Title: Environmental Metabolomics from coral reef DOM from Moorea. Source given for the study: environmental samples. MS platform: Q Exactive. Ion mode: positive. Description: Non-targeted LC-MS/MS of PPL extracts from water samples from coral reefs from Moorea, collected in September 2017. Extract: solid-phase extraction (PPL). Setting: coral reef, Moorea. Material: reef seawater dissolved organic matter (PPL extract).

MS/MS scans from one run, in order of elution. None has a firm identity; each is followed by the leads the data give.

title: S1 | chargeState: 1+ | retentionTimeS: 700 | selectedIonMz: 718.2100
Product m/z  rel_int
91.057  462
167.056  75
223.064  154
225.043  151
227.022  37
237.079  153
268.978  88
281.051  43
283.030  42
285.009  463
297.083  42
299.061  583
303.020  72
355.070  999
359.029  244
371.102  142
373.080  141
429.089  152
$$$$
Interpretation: Likely siloxane background ion.

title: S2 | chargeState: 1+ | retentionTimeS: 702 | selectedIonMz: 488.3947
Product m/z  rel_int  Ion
81.070  106  C6H9+
91.054  164  C7H7+
95.086  208  C7H11+
101.060  196  C5H9O2+
107.086  134  C8H11+
111.044  350  C6H7O2+
111.117  370  C8H15+
119.086  999  C9H11+
121.065  127  C8H9O+
121.101  106  C9H13+
129.055  590  C6H9O3+
147.065  702  C6H11O4+
163.149  126  C12H19+
165.091  105  C10H13O2+
181.159  126  C12H21O+
227.128  231  C12H19O4+
259.191  139  C14H27O4+
299.061  889
$$$$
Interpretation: Tentative composition C27H54NO6+.

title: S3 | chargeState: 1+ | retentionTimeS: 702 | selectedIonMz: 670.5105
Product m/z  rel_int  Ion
81.070  67  C6H9+
85.101  86  C6H13+
87.044  65  C4H7O2+
89.060  330  C4H9O2+
95.086  77  C7H11+
105.070  64  C8H9+
107.085  92  C8H11+
109.101  71  C8H13+
117.055  999  C5H9O3+
119.086  82  C9H11+
121.101  165  C9H13+
125.097  60  C8H13O+
129.055  72  C6H9O3+
133.086  82  C6H13O3+
133.101  103  C10H13+
161.081  207  C7H13O4+
447.348  73
670.510  104  C34H72NO11+ (precursor)
$$$$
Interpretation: Tentative composition C34H72NO11+. This spectrum alone may not be enough to confirm it.
Possible structures for C34H68O11 [M+NH4]+ (probability): C=COCCOCCOCCOCCOCCOCCOCCOCCOCCOCCOCCCCCCCCCCCC (12%); something else (88%)

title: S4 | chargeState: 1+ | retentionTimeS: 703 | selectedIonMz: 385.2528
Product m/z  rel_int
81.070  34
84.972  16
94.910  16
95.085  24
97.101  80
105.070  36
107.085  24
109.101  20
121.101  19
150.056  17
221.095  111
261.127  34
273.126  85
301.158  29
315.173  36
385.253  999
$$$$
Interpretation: Ranked ion formulas (unconfirmed): C20H37N2O3S+ (86% of fragment height). Fragments with one fitting formula: 121.101 C9H13+, 109.101 C8H13+, 107.085 C8H11+, 105.070 C8H9+, 97.101 C7H13+, 95.085 C7H11+, 81.070 C6H9+.

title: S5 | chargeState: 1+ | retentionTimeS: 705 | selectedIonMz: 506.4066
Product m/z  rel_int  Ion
83.049  33
85.101  30
89.060  61
97.065  20
109.101  16
111.044  165  C6H7O2+
115.076  105  C6H11O2+
129.055  76  C6H9O3+
133.086  24
143.070  53  C7H11O3+
151.097  28
155.070  318  C8H11O3+
157.086  28
161.081  50  C7H13O4+
173.081  48  C8H13O4+
187.097  999  C9H15O4+
261.133  222  C12H21O6+
347.317  28
$$$$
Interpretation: Tentative composition C27H56NO7+. Another ion of the same compound would help confirm this.

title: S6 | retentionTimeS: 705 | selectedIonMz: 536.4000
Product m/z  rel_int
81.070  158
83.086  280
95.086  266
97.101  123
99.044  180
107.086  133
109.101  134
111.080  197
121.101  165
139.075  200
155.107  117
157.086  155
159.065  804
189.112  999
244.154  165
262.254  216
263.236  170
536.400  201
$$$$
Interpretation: Fragments with one fitting formula: 159.065 C7H11O4+, 157.086 C8H13O3+, 155.107 C9H15O2+, 121.101 C9H13+, 111.080 C7H11O+, 109.101 C8H13+, 107.086 C8H11+, 99.044 C5H7O2+, 97.101 C7H13+, 95.086 C7H11+, 83.086 C6H11+, 81.070 C6H9+.

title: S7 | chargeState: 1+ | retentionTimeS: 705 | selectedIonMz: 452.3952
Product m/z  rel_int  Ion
81.070  81  C6H9+
83.085  69  C6H11+
85.101  92  C6H13+
87.044  78  C4H7O2+
89.060  226
93.070  60  C7H9+
93.933  54
95.086  51  C7H11+
98.070  57
103.075  999  C5H11O2+
109.102  87  C8H13+
111.117  88  C8H15+
117.055  250  C5H9O3+
133.102  86  C10H13+
135.117  77  C10H15+
147.102  72  C7H15O3+
155.070  79  C8H11O3+
237.805  64
$$$$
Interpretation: Tentative composition C24H54NO6+. This spectrum alone may not be enough to confirm it.
Possible structures for C24H50O6 [M+NH4]+ (probability): CCCCCCCCCCCCCCOCCOCCOCCOCCOCCO (15%); something else (85%)

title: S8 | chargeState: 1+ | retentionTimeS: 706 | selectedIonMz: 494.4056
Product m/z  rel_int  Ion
83.086  12
85.101  72  C6H13+
87.044  18
89.060  149
97.101  16
103.039  18
103.075  42  C5H11O2+
117.055  999  C5H9O3+
121.086  18
131.070  15
133.086  104
161.081  80  C7H13O4+
179.091  12
207.123  23
267.144  157  C11H23O7+
299.294  14
447.347  13
494.405  29  C26H56NO7+ (precursor)
$$$$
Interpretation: Tentatively CCCCCCCCCCCCCCCOCCOCCOCCOCCOCC(=O)OC or a related isomer (C26H52O7, [M+NH4]+).
Possible structures for C26H52O7 [M+NH4]+ (probability): CCCCCCCCCCCCCCCOCCOCCOCCOCCOCC(=O)OC (70%); something else (30%)

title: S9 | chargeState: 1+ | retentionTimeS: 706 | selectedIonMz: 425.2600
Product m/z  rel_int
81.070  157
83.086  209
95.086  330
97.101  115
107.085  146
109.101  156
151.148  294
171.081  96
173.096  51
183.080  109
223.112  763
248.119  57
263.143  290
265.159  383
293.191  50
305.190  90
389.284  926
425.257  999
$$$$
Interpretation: Ranked ion formulas (unconfirmed): C28H38ClO+ (95% of fragment height). Precursor loses HCl to 389.284. Fragments with one fitting formula: 151.148 C11H19+, 109.101 C8H13+, 107.085 C8H11+, 97.101 C7H13+, 95.086 C7H11+, 83.086 C6H11+, 81.070 C6H9+.

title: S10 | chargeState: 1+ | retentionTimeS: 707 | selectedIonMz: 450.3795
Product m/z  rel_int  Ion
85.101  59  C6H13+
87.044  59  C4H7O2+
89.060  105
103.039  22
103.075  25
117.055  999  C5H9O3+
133.086  17
135.065  20
147.102  13
161.081  29
163.097  83  C7H15O4+
179.092  12
191.091  25
223.118  207  C9H19O6+
299.295  11
447.347  12
$$$$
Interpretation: [M+NH4]+ of C24H48O6; probably methyl 2-[2-[2-(2-pentadecoxyethoxy)ethoxy]ethoxy]acetate, CCCCCCCCCCCCCCCOCCOCCOCCOCC(=O)OC or a near isomer. Class: Carboxylic acids and derivatives.
Possible structures for C24H48O6 [M+NH4]+ (probability): methyl 2-[2-[2-(2-pentadecoxyethoxy)ethoxy]ethoxy]acetate, CCCCCCCCCCCCCCCOCCOCCOCCOCC(=O)OC (72%); something else (28%)

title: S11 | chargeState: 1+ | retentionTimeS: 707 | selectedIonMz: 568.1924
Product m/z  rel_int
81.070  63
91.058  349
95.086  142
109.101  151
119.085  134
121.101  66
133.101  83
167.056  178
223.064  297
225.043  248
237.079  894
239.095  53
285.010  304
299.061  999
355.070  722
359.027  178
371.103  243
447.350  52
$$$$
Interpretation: Likely siloxane background ion.

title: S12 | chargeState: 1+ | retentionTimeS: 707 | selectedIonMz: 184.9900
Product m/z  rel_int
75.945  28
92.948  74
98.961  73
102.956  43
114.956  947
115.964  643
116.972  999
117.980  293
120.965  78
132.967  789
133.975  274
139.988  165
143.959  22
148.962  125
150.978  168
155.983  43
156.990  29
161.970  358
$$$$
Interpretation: Likely inorganic or metal-containing ion.

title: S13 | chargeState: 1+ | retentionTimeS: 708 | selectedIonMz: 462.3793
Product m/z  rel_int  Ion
83.049  43  C5H7O+
83.086  64  C6H11+
85.065  50  C5H9O+
89.060  111
111.044  241  C6H7O2+
111.117  999  C8H15+
115.075  157  C6H11O2+
123.117  79  C9H15+
129.055  114  C6H9O3+
141.127  196  C9H17O+
143.070  105  C7H11O3+
155.070  215  C8H11O3+
161.081  125  C7H13O4+
173.081  53  C8H13O4+
187.097  667  C9H15O4+
199.169  276  C12H23O2+
217.107  161  C10H17O5+
303.289  61  C18H39O3+
$$$$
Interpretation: Tentative composition C25H52NO6+.

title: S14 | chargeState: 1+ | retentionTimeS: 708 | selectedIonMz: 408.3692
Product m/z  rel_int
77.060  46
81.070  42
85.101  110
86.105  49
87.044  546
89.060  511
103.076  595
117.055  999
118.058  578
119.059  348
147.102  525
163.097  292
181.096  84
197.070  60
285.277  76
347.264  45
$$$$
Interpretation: Fragments with one fitting formula: 163.097 C7H15O4+, 147.102 C7H15O3+, 117.055 C5H9O3+, 103.076 C5H11O2+, 89.060 C4H9O2+, 87.044 C4H7O2+, 85.101 C6H13+. Possible markers: 89.060 (polyethylene glycol unit).

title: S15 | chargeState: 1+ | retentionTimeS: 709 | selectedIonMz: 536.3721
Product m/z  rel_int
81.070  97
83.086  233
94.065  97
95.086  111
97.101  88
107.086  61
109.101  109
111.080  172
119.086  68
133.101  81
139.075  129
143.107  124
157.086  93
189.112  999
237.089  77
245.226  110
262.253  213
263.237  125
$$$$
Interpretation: Ranked ion formulas (unconfirmed): C27H55NO7P+ (100% of fragment height); C34H50NO4+ (96% of fragment height). Top candidate: [M+H]+ of C27H54NO7P. If C27H55NO7P+: assigned ions: 263.237 C18H31O+, 262.253 C18H32N+, 245.226 C18H29+, 237.089 C9H18O5P+, 189.112 C9H17O4+, 157.086 C8H13O3+, 143.107 C8H15O2+, 139.075 C8H11O2+, 133.101 C10H13+, 119.086 C9H11+, 111.080 C7H11O+, 109.101 C8H13+, 107.086 C8H11+, 97.101 C7H13+, 95.086 C7H11+, 94.065 C6H8N+, 83.086 C6H11+, 81.070 C6H9+.

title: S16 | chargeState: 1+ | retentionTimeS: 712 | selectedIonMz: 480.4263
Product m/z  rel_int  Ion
83.086  37
85.101  156  C6H13+
89.060  999
97.101  40
111.117  37
133.086  498
151.097  45  C6H15O4+
157.086  61  C8H13O3+
177.112  113
239.149  226  C10H23O6+
313.309  46
385.311  38
403.322  54
413.303  31
431.314  47
447.349  34
463.400  250  C26H55O6+ loss of NH3
480.420  37
$$$$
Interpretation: Tentatively 2-[2-[2-[2-(2-hexadecoxyethoxy)ethoxy]ethoxy]ethoxy]ethanol, CCCCCCCCCCCCCCCCOCCOCCOCCOCCOCCO or a related isomer (C26H54O6, [M+NH4]+). Class: Organooxygen compounds.
Possible structures for C26H54O6 [M+NH4]+ (probability): 2-[2-[2-[2-(2-hexadecoxyethoxy)ethoxy]ethoxy]ethoxy]ethanol, CCCCCCCCCCCCCCCCOCCOCCOCCOCCOCCO (69%); something else (31%)

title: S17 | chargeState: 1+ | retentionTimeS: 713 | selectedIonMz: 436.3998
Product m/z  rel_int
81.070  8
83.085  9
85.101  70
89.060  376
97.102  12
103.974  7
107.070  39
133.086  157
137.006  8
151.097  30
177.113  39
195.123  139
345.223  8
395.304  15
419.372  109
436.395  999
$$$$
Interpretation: Precursor loses NH3 to 419.372. Fragments with one fitting formula: 151.097 C6H15O4+, 133.086 C6H13O3+, 107.070 C4H11O3+, 89.060 C4H9O2+, 85.101 C6H13+. Possible markers: 133.086 (polyethylene glycol unit), 89.060 (polyethylene glycol unit).

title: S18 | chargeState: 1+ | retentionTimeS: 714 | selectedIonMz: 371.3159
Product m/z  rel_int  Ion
83.049  68  C5H7O+
101.060  560  C5H9O2+
111.044  521  C6H7O2+
129.055  801  C6H9O3+
147.065  999  C6H11O4+
$$$$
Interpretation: [M+H]+ of C22H42O4, probably Di(2-ethylhexyl) adipate, CCCCC(CC)COC(=O)CCCCC(=O)OCC(CC)CCCC. Class: Fatty Acyls.
Possible structures for C22H42O4 [M+H]+ (probability): Di(2-ethylhexyl) adipate, CCCCC(CC)COC(=O)CCCCC(=O)OCC(CC)CCCC (71%); bis(2,2,4-trimethylpentyl) hexanedioate, CC(C)CC(C)(C)COC(=O)CCCCC(=O)OCC(C)(C)CC(C)C (5%); Dioctyl adipate, CCCCCCCCOC(=O)CCCCC(=O)OCCCCCCCC (4%); something else (20%)

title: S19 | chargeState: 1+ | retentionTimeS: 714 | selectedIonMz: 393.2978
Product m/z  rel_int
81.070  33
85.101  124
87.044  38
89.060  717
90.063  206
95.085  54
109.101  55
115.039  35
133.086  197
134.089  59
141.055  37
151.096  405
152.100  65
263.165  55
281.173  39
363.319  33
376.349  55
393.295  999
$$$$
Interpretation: Fragments with one fitting formula: 141.055 C7H9O3+, 133.086 C6H13O3+, 109.101 C8H13+, 95.085 C7H11+, 89.060 C4H9O2+, 87.044 C4H7O2+, 85.101 C6H13+. Possible markers: 133.086 (polyethylene glycol unit), 89.060 (polyethylene glycol unit).

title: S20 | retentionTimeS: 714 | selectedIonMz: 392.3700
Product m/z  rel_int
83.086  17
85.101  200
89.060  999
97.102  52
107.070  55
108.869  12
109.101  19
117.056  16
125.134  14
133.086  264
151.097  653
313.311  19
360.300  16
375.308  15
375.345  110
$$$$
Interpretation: Precursor loses NH3 to 375.345. Fragments with one fitting formula: 151.097 C6H15O4+, 133.086 C6H13O3+, 107.070 C4H11O3+, 97.102 C7H13+, 89.060 C4H9O2+, 85.101 C6H13+. Possible markers: 133.086 (polyethylene glycol unit), 89.060 (polyethylene glycol unit).

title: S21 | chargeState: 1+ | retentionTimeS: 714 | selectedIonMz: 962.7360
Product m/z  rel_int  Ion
97.101  37
101.096  118  C6H13O+
109.101  23
115.075  41  C6H11O2+
115.112  593  C7H15O+
117.091  355  C6H13O2+
173.154  999  C10H21O2+
175.133  51  C9H19O3+
231.195  92  C13H27O3+
307.278  21
355.198  29
355.727  24
447.347  124  C28H47O4+
579.074  26
716.680  27
719.431  30
945.778  28
950.167  27
$$$$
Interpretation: Tentative composition C49H104NO16+.
Possible structures for C49H100O16 [M+NH4]+ (probability): CCCCOCC(C)OCC(C)OCC(C)OCC(C)OCC(C)OCC(C)OCC(C)OCC(C)OCC(C)OCC(C)OCC(C)OCC(C)OCC(C)OCC(C)OCC(C)O (in silico) (13%); something else (87%)

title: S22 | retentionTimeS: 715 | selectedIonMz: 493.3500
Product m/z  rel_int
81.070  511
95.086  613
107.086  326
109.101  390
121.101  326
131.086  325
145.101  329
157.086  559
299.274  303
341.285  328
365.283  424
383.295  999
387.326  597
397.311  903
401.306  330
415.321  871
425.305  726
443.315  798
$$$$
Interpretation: Fragments with one fitting formula: 157.086 C8H13O3+, 145.101 C11H13+, 131.086 C10H11+, 121.101 C9H13+, 109.101 C8H13+, 107.086 C8H11+, 95.086 C7H11+, 81.070 C6H9+.

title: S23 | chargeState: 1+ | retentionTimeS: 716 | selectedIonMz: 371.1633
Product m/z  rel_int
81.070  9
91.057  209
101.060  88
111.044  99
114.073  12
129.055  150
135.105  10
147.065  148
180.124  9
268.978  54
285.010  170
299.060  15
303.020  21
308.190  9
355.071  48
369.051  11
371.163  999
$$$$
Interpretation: Likely siloxane background ion.

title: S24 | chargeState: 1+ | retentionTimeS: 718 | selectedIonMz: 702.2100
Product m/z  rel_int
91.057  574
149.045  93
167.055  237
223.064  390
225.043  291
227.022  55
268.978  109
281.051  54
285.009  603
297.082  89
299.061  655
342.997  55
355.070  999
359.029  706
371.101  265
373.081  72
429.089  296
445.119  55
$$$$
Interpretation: Likely siloxane background ion.

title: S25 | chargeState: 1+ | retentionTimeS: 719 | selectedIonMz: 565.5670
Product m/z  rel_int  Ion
113.000  11
187.096  30
216.982  15
281.295  309  C18H37N2+
282.279  966  C18H36NO+
299.305  238  C18H39N2O+
309.326  333  C20H41N2+
310.310  999  C20H40NO+
327.337  226  C20H43N2O+
565.566  130  C36H73N2O2+ (precursor)
$$$$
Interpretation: [M+H]+ of C36H72N2O2; probably N-[2-(hexadecanoylamino)ethyl]octadecanamide, CCCCCCCCCCCCCCCCCC(=O)NCCNC(=O)CCCCCCCCCCCCCCC or a near isomer. Class: Fatty Acyls.
Possible structures for C36H72N2O2 [M+H]+ (probability): N-[2-(hexadecanoylamino)ethyl]octadecanamide, CCCCCCCCCCCCCCCCCC(=O)NCCNC(=O)CCCCCCCCCCCCCCC (73%); something else (27%)
